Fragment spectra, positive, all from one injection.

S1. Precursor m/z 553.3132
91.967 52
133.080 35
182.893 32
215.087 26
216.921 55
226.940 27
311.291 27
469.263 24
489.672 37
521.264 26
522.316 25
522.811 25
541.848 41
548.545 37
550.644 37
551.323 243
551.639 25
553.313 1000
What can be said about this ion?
The ion is C28H50KO8+. This ion alone may not settle the call. Retention 14.2 min.

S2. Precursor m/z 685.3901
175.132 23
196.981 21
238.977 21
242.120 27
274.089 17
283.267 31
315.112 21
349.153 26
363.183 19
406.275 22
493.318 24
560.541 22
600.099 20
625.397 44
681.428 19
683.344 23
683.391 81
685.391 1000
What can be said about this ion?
The ion is C34H62KO11+. This ion alone may not settle the call. Retention 14.2 min.

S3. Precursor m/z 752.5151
87.038 27
89.055 93
119.084 24 = C9H11+
121.062 53
133.083 133
134.086 22
147.079 47 = C10H11O+
163.111 23 = C11H15O+
165.087 46
177.112 50 = C8H17O4+
233.190 125
234.192 31
277.217 171 = C18H29O2+
278.214 42
581.373 23
735.492 125 = C38H71O13+ (loss of NH3)
736.495 51
752.515 1000 = precursor
What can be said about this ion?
[M+NH4]+ of C38H70O13; a weak lead is CC(C)(C)CC(C)(C)c1ccc(OCCOCCOCCOCCOCCOCCOCCOCCOCCOCCOCCOCCO)cc1 or something close to it. Estimated probability 0.52. Retention 14.2 min.
Ranked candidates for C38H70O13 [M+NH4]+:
  CC(C)(C)CC(C)(C)c1ccc(OCCOCCOCCOCCOCCOCCOCCOCCOCCOCCOCCOCCO)cc1: 0.46
  CCCCCCCCc1ccc(OCCOCCOCCOCCOCCOCCOCCOCCOCCOCCOCCOCCO)cc1: 0.12
  something else: 0.42

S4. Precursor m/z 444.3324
89.055 252
121.061 341
133.083 243
147.077 60
165.090 295 = C10H13O2+
166.094 59
177.110 36
209.117 75 = C12H17O3+
227.128 51 = C12H19O4+
233.191 137
277.217 184
315.180 425 = C16H27O6+ from *c1ccc(OCCOCCOCCOCCOCCO)cc1
316.185 99
405.267 38
427.304 1000 = C24H43O6+ (loss of NH3)
428.307 241
429.312 113
444.335 568 = precursor
Identity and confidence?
[M+NH4]+ of C24H42O6, probably CC(C)(C)CC(C)(C)c1ccc(OCCOCCOCCOCCOCCO)cc1. Estimated probability 0.73. Retention 14.3 min.
Ranked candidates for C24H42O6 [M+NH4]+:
  CC(C)(C)CC(C)(C)c1ccc(OCCOCCOCCOCCOCCO)cc1: 0.73
  CCCCCC(C)(C)c1ccc(OCCOCCOCCOCCOCCO)cc1: 0.05
  something else: 0.22

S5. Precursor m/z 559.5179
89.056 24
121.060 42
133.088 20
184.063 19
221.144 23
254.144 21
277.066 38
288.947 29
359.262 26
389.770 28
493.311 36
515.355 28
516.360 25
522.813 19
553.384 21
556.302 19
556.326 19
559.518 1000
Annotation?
The ion is C34H68N2NaO2+. This ion alone may not settle the call. Retention 14.3 min.

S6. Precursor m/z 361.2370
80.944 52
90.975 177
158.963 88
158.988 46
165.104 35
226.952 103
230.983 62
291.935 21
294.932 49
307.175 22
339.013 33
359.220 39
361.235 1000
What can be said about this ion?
Best ion formula, uncertain: C20H34NaO4+. This scan alone may not settle the call. Retention 14.3 min.

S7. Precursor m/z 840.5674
89.056 273
121.065 69
133.087 163
177.110 90
209.120 69
232.088 73
233.187 226
277.215 320 = C18H29O2+
278.222 68
311.293 493 = C20H39O2+
312.299 76
507.280 63 = C24H43O11+
669.409 228 = C32H61O14+ (loss of C10H21NO)
671.441 60
713.469 82 = C35H69O14+ (loss of C7H13NO)
714.460 108 = C34H68NO14+ (loss of C8H14O)
823.538 111 = C42H79O15+ (loss of NH3)
840.567 1000 = precursor
Annotation?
The ion is C42H82NO15+. This scan alone may not settle the call. Estimated probability 0.92. Retention 14.3 min.

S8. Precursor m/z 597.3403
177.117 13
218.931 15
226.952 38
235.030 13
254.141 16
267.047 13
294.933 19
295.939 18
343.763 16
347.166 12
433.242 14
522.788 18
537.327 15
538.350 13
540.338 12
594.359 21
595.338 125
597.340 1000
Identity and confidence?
The ion is C30H54KO9+. This ion alone may not settle the call. Retention 14.4 min.

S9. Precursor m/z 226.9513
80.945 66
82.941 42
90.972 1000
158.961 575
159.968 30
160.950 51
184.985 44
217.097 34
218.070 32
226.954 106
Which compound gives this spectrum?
Likely inorganic or metal-containing ion. Estimated probability 0.80. Retention 14.4 min.

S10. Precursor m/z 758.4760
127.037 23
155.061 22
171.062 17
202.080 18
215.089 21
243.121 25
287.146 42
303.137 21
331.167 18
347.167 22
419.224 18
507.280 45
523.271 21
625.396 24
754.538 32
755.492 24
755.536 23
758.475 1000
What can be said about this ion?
Best ion formula, uncertain: C32H72NO18+. This ion alone may not settle the call. Retention 14.4 min.

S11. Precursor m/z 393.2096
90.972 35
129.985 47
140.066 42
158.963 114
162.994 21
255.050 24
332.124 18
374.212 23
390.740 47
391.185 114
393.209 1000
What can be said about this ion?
The ion is C16H34NaO9+. This ion alone may not settle the call. Retention 14.4 min.

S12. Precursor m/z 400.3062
89.052 134
90.974 101
121.060 212
133.085 237
149.092 58
165.093 192
177.112 58
232.127 68
271.110 58
271.154 1000 = C14H23O5+ (loss of C8H19N)
272.158 66
277.216 136
298.165 78
332.825 68
383.280 806 = C22H39O5+ (loss of NH3)
384.284 250
395.219 104
400.306 220 = precursor
Annotation?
Best ion formula, uncertain: C22H42NO5+. Estimated probability 0.86. Retention 14.5 min.

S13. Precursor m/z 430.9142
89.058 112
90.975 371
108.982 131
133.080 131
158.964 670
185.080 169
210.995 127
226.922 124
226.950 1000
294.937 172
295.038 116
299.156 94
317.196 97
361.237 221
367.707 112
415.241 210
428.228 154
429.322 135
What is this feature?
Likely inorganic or metal-containing ion. This scan alone may not settle the call. Estimated probability 0.78. Retention 14.5 min.

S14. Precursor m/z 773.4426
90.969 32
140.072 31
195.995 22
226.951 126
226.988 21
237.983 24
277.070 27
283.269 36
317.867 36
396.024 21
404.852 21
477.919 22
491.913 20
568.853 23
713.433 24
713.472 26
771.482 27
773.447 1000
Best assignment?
Best ion formula, uncertain: C41H66NaO12+. This scan alone may not settle the call. Retention 14.5 min.

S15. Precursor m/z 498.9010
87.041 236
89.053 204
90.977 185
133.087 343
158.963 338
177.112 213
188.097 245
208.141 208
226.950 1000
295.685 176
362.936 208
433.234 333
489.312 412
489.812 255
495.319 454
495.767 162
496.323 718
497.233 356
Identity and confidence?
Likely inorganic or metal-containing ion. This scan alone may not settle the call. Estimated probability 0.72. Retention 14.5 min.

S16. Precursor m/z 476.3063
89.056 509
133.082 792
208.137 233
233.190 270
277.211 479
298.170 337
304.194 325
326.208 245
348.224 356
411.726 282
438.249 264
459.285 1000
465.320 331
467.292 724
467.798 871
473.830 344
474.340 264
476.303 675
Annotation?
Best ion formula, uncertain: C20H46NO11+. This scan alone may not settle the call. Some main peaks are unassigned, so the spectrum may be mixed. Retention 14.5 min.

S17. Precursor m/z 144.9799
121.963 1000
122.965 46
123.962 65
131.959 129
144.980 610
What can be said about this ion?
Likely inorganic or metal-containing ion. This scan alone may not settle the call. Estimated probability 0.68. Retention 14.5 min.

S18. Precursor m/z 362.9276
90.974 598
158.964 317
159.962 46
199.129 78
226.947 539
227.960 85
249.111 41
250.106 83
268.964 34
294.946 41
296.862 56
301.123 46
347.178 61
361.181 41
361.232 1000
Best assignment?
Likely inorganic or metal-containing ion. This scan alone may not settle the call. Estimated probability 0.78. Retention 14.6 min.

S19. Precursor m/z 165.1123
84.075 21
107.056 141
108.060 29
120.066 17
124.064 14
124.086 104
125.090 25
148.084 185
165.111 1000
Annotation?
The ion is C8H13N4+. This scan alone may not settle the call. Retention 14.6 min.

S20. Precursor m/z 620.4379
87.040 16
89.056 88
121.063 54
133.083 81
147.078 26
149.088 12
165.090 67 = C10H13O2+
177.110 30 = C8H17O4+
191.107 18 = C12H15O2+
233.189 137
234.196 30
235.138 15
277.217 81 = C18H29O2+
278.221 18
491.279 23 = C24H43O10+ (loss of C8H19N)
603.410 214 = C32H59O10+ (loss of NH3)
604.420 62
620.439 1000 = precursor
Which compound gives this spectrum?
[M+NH4]+ of C32H58O10; best candidate, uncertain: Igepal CA, CC(C)(C)CC(C)(C)c1ccc(OCCOCCOCCOCCOCCOCCOCCOCCOCCO)cc1. Likely class: Benzene and substituted derivatives. Estimated probability 0.58. Retention 14.6 min.
Ranked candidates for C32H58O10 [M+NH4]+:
  Igepal CA, CC(C)(C)CC(C)(C)c1ccc(OCCOCCOCCOCCOCCOCCOCCOCCOCCO)cc1: 0.58
  CCCCCCCCc1ccc(OCCOCCOCCOCCOCCOCCOCCOCCOCCO)cc1: 0.13
  something else: 0.29

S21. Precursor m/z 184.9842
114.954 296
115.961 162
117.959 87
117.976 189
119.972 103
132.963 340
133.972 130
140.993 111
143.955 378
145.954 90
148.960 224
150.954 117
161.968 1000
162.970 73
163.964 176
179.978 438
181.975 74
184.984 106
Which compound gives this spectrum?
Likely inorganic or metal-containing ion. Estimated probability 0.80. Retention 14.7 min.

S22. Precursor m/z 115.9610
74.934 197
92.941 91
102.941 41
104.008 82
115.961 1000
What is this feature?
Likely inorganic or metal-containing ion. This scan alone may not settle the call. Estimated probability 0.68. Retention 14.7 min.

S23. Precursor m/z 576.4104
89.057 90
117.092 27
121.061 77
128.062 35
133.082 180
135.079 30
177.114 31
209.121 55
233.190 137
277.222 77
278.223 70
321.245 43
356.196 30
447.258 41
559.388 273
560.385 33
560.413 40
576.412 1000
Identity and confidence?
The ion is C30H58NO9+. This scan alone may not settle the call. Retention 14.7 min.

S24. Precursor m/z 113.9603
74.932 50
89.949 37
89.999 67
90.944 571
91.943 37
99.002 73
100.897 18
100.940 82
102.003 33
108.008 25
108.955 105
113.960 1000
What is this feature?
Likely inorganic or metal-containing ion. Estimated probability 0.80. Retention 14.7 min.

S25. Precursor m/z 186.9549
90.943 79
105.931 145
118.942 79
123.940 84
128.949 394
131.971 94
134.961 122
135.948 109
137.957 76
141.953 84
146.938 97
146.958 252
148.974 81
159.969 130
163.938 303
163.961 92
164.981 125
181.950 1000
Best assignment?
Likely inorganic or metal-containing ion. Estimated probability 0.80. Retention 14.8 min.

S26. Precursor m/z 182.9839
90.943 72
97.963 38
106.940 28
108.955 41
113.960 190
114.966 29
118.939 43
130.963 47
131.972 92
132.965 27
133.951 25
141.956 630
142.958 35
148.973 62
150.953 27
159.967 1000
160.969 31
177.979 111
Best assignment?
Likely inorganic or metal-containing ion. Estimated probability 0.80. Retention 14.9 min.

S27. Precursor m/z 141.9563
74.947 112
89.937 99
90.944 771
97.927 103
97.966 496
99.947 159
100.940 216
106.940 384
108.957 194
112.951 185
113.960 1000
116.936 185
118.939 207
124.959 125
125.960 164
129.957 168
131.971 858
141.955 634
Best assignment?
Likely inorganic or metal-containing ion. Estimated probability 0.80. Retention 14.9 min.

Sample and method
Organism or sample type: Citrus sinensis
Instrument: maXis 4G
Material: leaf
Extract: ethanol (100%)
Project: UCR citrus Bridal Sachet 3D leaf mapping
Tags: citrus, orange, HLB, greening, leaf
